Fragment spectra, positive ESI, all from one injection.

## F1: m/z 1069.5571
145.0496 ... 100 (C6H9O4+) | 85.0286 ... 84 (C4H5O2+) | 423.3623 ... 79 (C30H47O+) | 127.0390 ... 55 (C6H7O3+) | 141.0182 ... 36 (C6H5O4+) | 95.0856 ... 32 (C7H11+) | 201.1637 ... 30 (C15H21+) | 109.1012 ... 29 (C8H13+) | 203.1796 ... 28 (C15H23+) | 217.1952 ... 26 (C16H25+)
ID: Likely Soyasaponin bg, CC1=C(O)C(=O)CC(OC2CC(C)(C)CC3C4=CCC5C6(C)CCC(OC7OC(C(=O)O)C(O)C(O)C7OC7OC(CO)C(O)C(O)C7OC7OC(C)C(O)C(O)C7O)C(C)(CO)C6CCC5(C)C4(C)CCC23C)O1 or a close isomer (C54H84O21, [M+H]+). (p = 0.90). Retention 4.6 min.
Chance of each structure: Soyasaponin bg, CC1=C(O)C(=O)CC(OC2CC(C)(C)CC3C4=CCC5C6(C)CCC(OC7OC(C(=O)O)C(O)C(O)C7OC7OC(CO)C(O)C(O)C7OC7OC(C)C(O)C(O)C7O)C(C)(CO)C6CCC5(C)C4(C)CCC23C)O1 as [M+H]+ (0.21); Primulic acid, CC1OC(OC2C(OC3CCC4(C)C(CCC5(C)C4CC=C4C6CC(C)(C)CCC6(CO)C(O)CC45C)C3(C)C)OC(C(=O)O)C(OC3OC(COC4OC(CO)C(O)C(O)C4O)C(O)C(O)C3O)C2O)C(O)C(O)C1O as [M+H-2H2O]+ (0.03); not listed (0.76)

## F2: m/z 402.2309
277.2159 ... 100 (C18H29O2+) | 126.0220 ... 57 (C2H8NO3S+) | 121.1013 ... 29 | 81.0701 ... 23 (C6H9+) | 95.0856 ... 23 (C7H11+) | 278.2194 ... 23 | 135.1170 ... 22 (C10H15+) | 402.2296 ... 20 (C20H36NO5S+ precursor) | 67.0546 ... 18 (C5H7+) | 93.0700 ... 17 (C7H9+)
ID: Tentatively the lipid FA 18:3;O amide of taurine (C20H35NO5S, [M+H]+). (p = 0.62). Retention 4.6 min.

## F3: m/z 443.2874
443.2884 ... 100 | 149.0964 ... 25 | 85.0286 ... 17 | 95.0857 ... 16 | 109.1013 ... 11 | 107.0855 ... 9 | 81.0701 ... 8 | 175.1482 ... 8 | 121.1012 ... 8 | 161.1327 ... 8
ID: Low-mass fragments fit 161.1327 C12H17+, 149.0964 C10H13O+, 109.1013 C8H13+, 107.0855 C8H11+, 95.0857 C7H11+, 85.0286 C4H5O2+, 81.0701 C6H9+. Candidate ion formulas, none certain: C21H39N4O6+ (score 0.09, explains 100%). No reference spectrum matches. Retention 4.6 min.

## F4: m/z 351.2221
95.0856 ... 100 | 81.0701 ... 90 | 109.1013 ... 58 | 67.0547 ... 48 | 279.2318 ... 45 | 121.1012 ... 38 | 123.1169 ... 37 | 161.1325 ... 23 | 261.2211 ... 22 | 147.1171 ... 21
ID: Low-mass fragments fit 147.1171 C11H15+, 123.1169 C9H15+, 109.1013 C8H13+, 95.0856 C7H11+, 81.0701 C6H9+, 67.0547 C5H7+. No confident formula. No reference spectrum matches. Retention 4.6 min.

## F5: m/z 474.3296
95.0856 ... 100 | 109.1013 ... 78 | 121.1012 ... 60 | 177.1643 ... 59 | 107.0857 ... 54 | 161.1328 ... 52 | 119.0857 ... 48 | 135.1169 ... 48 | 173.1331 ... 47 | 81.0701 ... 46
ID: C29H45O5+; most likely C29H44O5 as [M+H]+. No structure assigned. What was isolated is the M+1 isotope of that ion. (p = 0.90). Retention 4.6 min.

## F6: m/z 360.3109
279.2316 ... 100 (C18H31O2+) | 95.0856 ... 82 (C7H11+) | 81.0701 ... 73 (C6H9+) | 109.1014 ... 65 (C8H13+) | 123.1169 ... 47 (C9H15+) | 67.0547 ... 34 (C5H7+) | 261.2210 ... 33 (C18H29O+) | 297.2415 ... 30 (C18H33O3+) | 137.1326 ... 26 (C10H17+) | 280.2357 ... 25
ID: C20H42NO4+; most likely C20H38O4 as [M+NH4]+. No structure assigned. (p = 0.87). Retention 4.7 min.

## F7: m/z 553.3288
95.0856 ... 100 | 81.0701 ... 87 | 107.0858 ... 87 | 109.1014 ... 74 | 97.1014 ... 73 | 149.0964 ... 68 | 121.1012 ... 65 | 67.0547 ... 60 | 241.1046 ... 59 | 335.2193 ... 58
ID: Low-mass fragments fit 149.0964 C10H13O+, 109.1014 C8H13+, 107.0858 C8H11+, 97.1014 C7H13+, 95.0856 C7H11+, 81.0701 C6H9+, 67.0547 C5H7+. No confident formula. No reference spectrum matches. Retention 4.7 min.

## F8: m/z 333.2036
333.2040 ... 100 (C18H30NaO4+ precursor) | 149.0601 ... 22 (C9H9O2+) | 279.2316 ... 8 | 95.0857 ... 7 (C7H11+) | 81.0702 ... 6 (C6H9+) | 109.1015 ... 4 (C8H13+) | 121.1014 ... 3 | 67.0546 ... 3 (C5H7+) | 71.0861 ... 2 (C5H11+) | 150.0630 ... 2
ID: Ion formula probably C18H30NaO4+. (p = 0.56). Retention 4.7 min.

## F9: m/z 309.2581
309.2575 ... 100 (C23H33+ precursor) | 113.0599 ... 48 | 145.1015 ... 47 (C11H13+) | 291.1953 ... 20 | 149.1329 ... 19 (C11H17+) | 81.0702 ... 14 (C6H9+) | 95.0857 ... 13 (C7H11+) | 147.1172 ... 10 (C11H15+) | 201.1638 ... 9 (C15H21+) | 199.1485 ... 9 (C15H19+)
ID: Ion formula C23H33+; adduct and structure open. Possibly formed in the source. (p = 0.94). Retention 4.8 min.

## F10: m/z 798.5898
391.2850 ... 100 (C24H39O4+) | 373.2745 ... 73 (C24H37O3+) | 309.2574 ... 47 (C23H33+) | 355.2639 ... 46 (C24H35O2+) | 392.2883 ... 21 | 374.2778 ... 16 | 337.2526 ... 14 (C24H33O+) | 145.1015 ... 10 (C11H13+) | 356.2679 ... 9 | 310.2607 ... 9
ID: Likely 12-Ketolithocholic acid, CC(CCC(=O)O)C1CCC2C3CCC4CC(O)CCC4(C)C3CC(=O)C12C or a close isomer (C24H38O4, [2M+NH4]+). Class: Steroids and steroid derivatives. Another ion of the same compound would help confirm this. (p = 0.75). Retention 4.8 min.

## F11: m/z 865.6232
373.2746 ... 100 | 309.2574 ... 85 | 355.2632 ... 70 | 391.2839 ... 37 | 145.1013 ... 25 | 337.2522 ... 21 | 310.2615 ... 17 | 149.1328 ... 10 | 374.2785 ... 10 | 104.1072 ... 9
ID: Low-mass fragments fit 149.1328 C11H17+, 145.1013 C11H13+, 104.1072 C5H14NO+. No confident formula. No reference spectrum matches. Retention 4.8 min.

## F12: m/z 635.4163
141.0184 ... 100 (C6H5O4+) | 95.0857 ... 46 (C7H11+) | 109.1014 ... 44 (C8H13+) | 203.1798 ... 41 (C15H23+) | 423.3628 ... 36 (C30H47O+) | 163.1484 ... 26 (C12H19+) | 135.1170 ... 25 (C10H15+) | 177.1641 ... 25 (C13H21+) | 121.1014 ... 25 | 189.1640 ... 24 (C14H21+)
ID: C36H59O9+; most likely C36H58O9 as [M+H]+. No structure assigned. (p = 0.89). Retention 4.8 min.
Chance of each structure for C36H58O9 [M+H]+: soyasapogenol B 3-O-beta-glucuronide, CC1(C)CC(O)C2(C)CCC3(C)C(=CCC4C5(C)CCC(OC6OC(C(=O)O)C(O)C(O)C6O)C(C)(CO)C5CCC43C)C2C1 (0.17); not listed (0.83)

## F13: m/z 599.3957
95.0857 ... 100 (C7H11+) | 109.1014 ... 95 (C8H13+) | 135.1170 ... 76 (C10H15+) | 203.1798 ... 74 (C15H23+) | 121.1013 ... 67 | 107.0857 ... 65 (C8H11+) | 133.1013 ... 65 (C10H13+) | 189.1640 ... 61 (C14H21+) | 175.1484 ... 58 (C13H19+) | 161.1327 ... 57 (C12H17+)
ID: Tentatively soyasapogenol B 3-O-beta-glucuronide, CC1(C)CC(O)C2(C)CCC3(C)C(=CCC4C5(C)CCC(OC6OC(C(=O)O)C(O)C(O)C6O)C(C)(CO)C5CCC43C)C2C1 or a related isomer (C36H58O9, [M+H-2H2O]+). (p = 0.51). Retention 4.8 min.
Chance of each structure for C36H58O9 [M+H-2H2O]+: soyasapogenol B 3-O-beta-glucuronide, CC1(C)CC(O)C2(C)CCC3(C)C(=CCC4C5(C)CCC(OC6OC(C(=O)O)C(O)C(O)C6O)C(C)(CO)C5CCC43C)C2C1 (0.24); not listed (0.76)

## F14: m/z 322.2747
62.0606 ... 100 (C2H8NO+) | 81.0702 ... 12 (C6H9+) | 95.0857 ... 12 (C7H11+) | 322.2741 ... 11 (C20H36NO2+ precursor) | 121.1013 ... 10 | 67.0547 ... 8 (C5H7+) | 93.0700 ... 8 (C7H9+) | 109.1013 ... 7 (C8H13+) | 107.0857 ... 6 (C8H11+) | 261.2210 ... 5 (C18H29O+)
ID: Tentatively the lipid NAE 18:3 (C20H35NO2, [M+H]+). (p = 0.97). Retention 4.8 min.

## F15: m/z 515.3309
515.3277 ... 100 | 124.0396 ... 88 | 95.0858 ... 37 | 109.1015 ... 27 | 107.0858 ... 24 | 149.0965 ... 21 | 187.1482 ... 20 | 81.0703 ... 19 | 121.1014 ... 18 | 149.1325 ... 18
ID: Low-mass fragments fit 149.1325 C11H17+, 149.0965 C10H13O+, 124.0396 C6H6NO2+, 109.1015 C8H13+, 107.0858 C8H11+, 95.0858 C7H11+, 81.0703 C6H9+. Candidate ion formulas, none certain: C30H47N2O3S+ (score 0.20, explains 96%). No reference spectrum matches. Retention 4.8 min.

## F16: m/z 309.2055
291.1956 ... 100 (C18H27O3+) | 309.2057 ... 68 (C18H29O4+ precursor) | 81.0702 ... 44 (C6H9+) | 121.1012 ... 38 | 99.0807 ... 36 (C6H11O+) | 93.0701 ... 33 (C7H9+) | 95.0858 ... 33 (C7H11+) | 107.0858 ... 31 (C8H11+) | 67.0547 ... 31 (C5H7+) | 292.1985 ... 26
ID: Tentatively the lipid FA 18:4;O2 (C18H28O4, [M+H]+). (p = 0.57). Retention 4.8 min.

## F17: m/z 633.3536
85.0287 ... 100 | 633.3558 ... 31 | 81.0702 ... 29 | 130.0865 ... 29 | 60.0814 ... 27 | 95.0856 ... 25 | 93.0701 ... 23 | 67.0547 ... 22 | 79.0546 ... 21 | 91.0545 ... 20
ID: Low-mass fragments fit 130.0865 C6H12NO2+, 95.0856 C7H11+, 93.0701 C7H9+, 91.0545 C7H7+, 85.0287 C4H5O2+, 81.0702 C6H9+, 79.0546 C6H7+, 67.0547 C5H7+, 60.0814 C3H10N+. No confident formula. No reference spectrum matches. Retention 4.9 min.

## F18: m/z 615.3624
208.0607 ... 100 (C10H10NO4+) | 162.0553 ... 55 (C9H8NO2+) | 190.0501 ... 29 (C10H8NO3+) | 355.2638 ... 26 (C24H35O2+) | 209.0642 ... 9 | 140.0683 ... 7 | 356.2667 ... 6 | 95.0857 ... 5 (C7H11+) | 59.0498 ... 5 (C3H7O+) | 81.0702 ... 4
ID: Ion formula probably C34H51N2O8+. Class: Steroids and steroid derivatives. (p = 0.65). Retention 4.9 min.

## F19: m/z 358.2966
293.2110 ... 100 | 95.0858 ... 93 (C7H11+) | 85.0287 ... 77 (C4H5O2+) | 81.0702 ... 77 (C6H9+) | 109.1014 ... 74 (C8H13+) | 135.1171 ... 71 (C10H15+) | 121.1014 ... 66 | 149.0965 ... 65 (C10H13O+) | 107.0856 ... 59 (C8H11+) | 161.1329 ... 56 (C12H17+)
ID: Ion formula probably C20H40NO4+. (p = 0.50). Retention 4.9 min.

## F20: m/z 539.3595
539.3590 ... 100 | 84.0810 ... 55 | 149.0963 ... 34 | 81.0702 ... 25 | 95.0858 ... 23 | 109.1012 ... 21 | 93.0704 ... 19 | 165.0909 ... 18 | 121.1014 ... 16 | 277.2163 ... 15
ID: Low-mass fragments fit 149.0963 C10H13O+, 109.1012 C8H13+, 95.0858 C7H11+, 93.0704 C7H9+, 84.0810 C5H10N+, 81.0702 C6H9+. No confident formula. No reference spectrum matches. Retention 4.9 min.

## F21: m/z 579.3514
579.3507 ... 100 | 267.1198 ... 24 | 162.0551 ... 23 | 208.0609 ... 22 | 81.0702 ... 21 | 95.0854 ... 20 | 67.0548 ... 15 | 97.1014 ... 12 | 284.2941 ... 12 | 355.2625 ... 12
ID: Low-mass fragments fit 97.1014 C7H13+, 95.0854 C7H11+, 81.0702 C6H9+, 67.0548 C5H7+. No confident formula. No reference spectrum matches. Retention 4.9 min.

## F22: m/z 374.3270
357.2798 ... 100 | 81.0702 ... 33 (C6H9+) | 95.0856 ... 25 (C7H11+) | 161.1327 ... 22 (C12H17+) | 135.1170 ... 20 (C10H15+) | 109.1014 ... 19 (C8H13+) | 355.2631 ... 18 | 149.1328 ... 18 (C11H17+) | 107.0858 ... 18 (C8H11+) | 119.0857 ... 17 (C9H11+)
ID: Ion formula probably C21H44NO4+. Another ion of the same compound would help confirm this. (p = 0.64). Retention 4.9 min.

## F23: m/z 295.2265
106.0653 ... 100 | 277.2162 ... 94 (C18H29O2+) | 81.0702 ... 66 (C6H9+) | 67.0547 ... 64 (C5H7+) | 71.0860 ... 58 (C5H11+) | 95.0857 ... 54 (C7H11+) | 93.0701 ... 53 (C7H9+) | 99.0806 ... 48 (C6H11O+) | 97.1014 ... 42 (C7H13+) | 151.1121 ... 40 (C10H15O+)
ID: Ion formula C18H31O3+; adduct and structure open. (p = 1.00). Retention 4.9 min.

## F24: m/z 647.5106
279.2318 ... 100 (C18H31O2+) | 297.2422 ... 49 (C18H33O3+) | 95.0857 ... 33 (C7H11+) | 81.0702 ... 32 (C6H9+) | 261.2214 ... 24 (C18H29O+) | 109.1014 ... 24 (C8H13+) | 280.2352 ... 17 | 67.0547 ... 15 (C5H7+) | 123.1170 ... 15 (C9H15+) | 121.1013 ... 11
ID: Ion formula probably C36H71O9+. Another ion of the same compound would help confirm this. (p = 0.81). Retention 4.9 min.

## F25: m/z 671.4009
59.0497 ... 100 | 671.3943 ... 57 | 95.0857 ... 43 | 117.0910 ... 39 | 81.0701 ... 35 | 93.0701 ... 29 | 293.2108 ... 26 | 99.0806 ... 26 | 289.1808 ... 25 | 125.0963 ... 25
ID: Low-mass fragments fit 125.0963 C8H13O+, 99.0806 C6H11O+, 95.0857 C7H11+, 93.0701 C7H9+, 81.0701 C6H9+, 59.0497 C3H7O+. No confident formula. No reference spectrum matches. Retention 4.9 min.

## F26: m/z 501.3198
95.0857 ... 100 (C7H11+) | 81.0702 ... 91 (C6H9+) | 121.1014 ... 78 | 109.1014 ... 69 (C8H13+) | 133.1009 ... 65 (C10H13+) | 140.0681 ... 61 | 107.0857 ... 60 (C8H11+) | 147.1172 ... 58 (C11H15+) | 175.1487 ... 56 (C13H19+) | 93.0701 ... 55 (C7H9+)
ID: Ion formula C30H45O6+; adduct and structure open. This scan alone may not settle the call. (p = 0.94). Retention 4.9 min.

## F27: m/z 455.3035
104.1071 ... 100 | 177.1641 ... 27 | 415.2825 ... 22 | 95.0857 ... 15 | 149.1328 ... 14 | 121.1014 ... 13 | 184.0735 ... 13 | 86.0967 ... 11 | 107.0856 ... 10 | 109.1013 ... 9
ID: Low-mass fragments fit 149.1328 C11H17+, 109.1013 C8H13+, 107.0856 C8H11+, 104.1071 C5H14NO+, 95.0857 C7H11+, 86.0967 C5H12N+. No confident formula. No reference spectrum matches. Retention 4.9 min.

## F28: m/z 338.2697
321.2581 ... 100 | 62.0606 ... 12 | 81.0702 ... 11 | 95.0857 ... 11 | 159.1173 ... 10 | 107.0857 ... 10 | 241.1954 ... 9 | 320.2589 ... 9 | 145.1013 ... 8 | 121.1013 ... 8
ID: Ion formula probably C20H36NO3+. This scan alone may not settle the call. Much of the strong signal is not assigned to this ion. Retention 4.9 min.

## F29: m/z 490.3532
177.1640 ... 100 (C13H21+) | 357.2797 ... 37 (C24H37O2+) | 297.1669 ... 36 | 95.0857 ... 31 (C7H11+) | 455.3168 ... 28 (C29H43O4+) | 121.1014 ... 25 | 149.1329 ... 21 (C11H17+) | 109.1014 ... 21 (C8H13+) | 135.1170 ... 20 (C10H15+) | 409.3111 ... 19 (C28H41O2+)
ID: C29H48NO5+; most likely C29H44O5 as [M+NH4]+. No structure assigned. (p = 0.88). Retention 4.9 min.

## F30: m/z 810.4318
416.2857 ... 100 | 417.2887 ... 70 (C25H39NO4+•) | 415.2824 ... 56 (C26H39O4+) | 191.1795 ... 28 (C14H23+) | 205.1954 ... 25 (C15H25+) | 203.1797 ... 21 (C15H23+) | 201.1639 ... 21 (C15H21+) | 439.3574 ... 17 (C30H47O2+) | 95.0856 ... 16 (C7H11+) | 189.1641 ... 14 (C14H21+)
ID: Ion formula probably C41H64NO15+. (p = 0.68). Retention 5.0 min.

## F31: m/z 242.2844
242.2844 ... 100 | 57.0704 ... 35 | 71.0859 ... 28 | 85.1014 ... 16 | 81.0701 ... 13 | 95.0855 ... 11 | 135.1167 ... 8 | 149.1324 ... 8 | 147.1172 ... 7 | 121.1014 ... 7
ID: Ion formula probably C16H36N+. This scan alone may not settle the call. Retention 5.0 min.

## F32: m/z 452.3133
104.1072 ... 100 (C5H14NO+) | 452.3146 ... 57 (C22H47NO6P+ precursor) | 86.0967 ... 40 (C5H12N+) | 184.0736 ... 31 (C5H15NO4P+) | 181.0263 ... 21 (C5H10O5P+) | 125.0000 ... 20 (C2H6O4P+) | 240.1000 ... 12 (C8H19NO5P+) | 61.0402 ... 9 | 95.0858 ... 8 (C7H11+) | 109.1014 ... 8 (C8H13+)
ID: C22H47NO6P+; most likely C22H46NO6P as [M+H]+. No structure assigned. Class: Glycerophospholipids. (p = 0.93). Retention 5.0 min.

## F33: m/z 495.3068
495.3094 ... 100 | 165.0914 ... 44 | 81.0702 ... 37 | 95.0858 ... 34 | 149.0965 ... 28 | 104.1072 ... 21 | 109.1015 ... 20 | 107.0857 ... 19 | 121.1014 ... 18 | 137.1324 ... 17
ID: Low-mass fragments fit 149.0965 C10H13O+, 137.1324 C10H17+, 109.1015 C8H13+, 107.0857 C8H11+, 104.1072 C5H14NO+, 95.0858 C7H11+, 81.0702 C6H9+. Candidate ion formulas, none certain: C26H43N2O7+ (score 0.34, explains 100%). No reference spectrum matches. Retention 5.0 min.

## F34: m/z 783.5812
357.2794 ... 100 (C24H37O2+) | 355.2634 ... 41 (C24H35O2+) | 140.0684 ... 38 | 358.2828 ... 18 | 373.2743 ... 18 (C24H37O3+) | 356.2677 ... 18 | 337.2523 ... 15 (C24H33O+) | 339.2675 ... 13 (C24H35O+) | 95.0855 ... 13 (C7H11+) | 107.0858 ... 12 (C8H11+)
ID: Ion formula probably C48H79O8+. (p = 0.58). Retention 5.0 min.
Chance of each structure for C48H78O8 [M+H]+: CC(CCC(=O)O)C1CCC2C3C(O)CC4CC(OC(=O)CCC(C)C5CCC6C7C(O)CC8CC(O)CCC8(C)C7CC(O)C56C)CCC4(C)C3CCC12C (0.08); CC(CCC(=O)OC1CCC2(C)C(C1)CC(O)C1C2CC(O)C2(C)C(C(C)CCC(=O)O)CCC12)C1CCC2C3CCC4CC(O)CCC4(C)C3CC(O)C12C (0.03); not listed (0.89)

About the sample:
Sample origin: Mus musculus
Acquired on: Q Exactive
Material: feces
Strain: C57BL/6N
Method: C18 UHPLC, Q Exactive, positive mode
Study: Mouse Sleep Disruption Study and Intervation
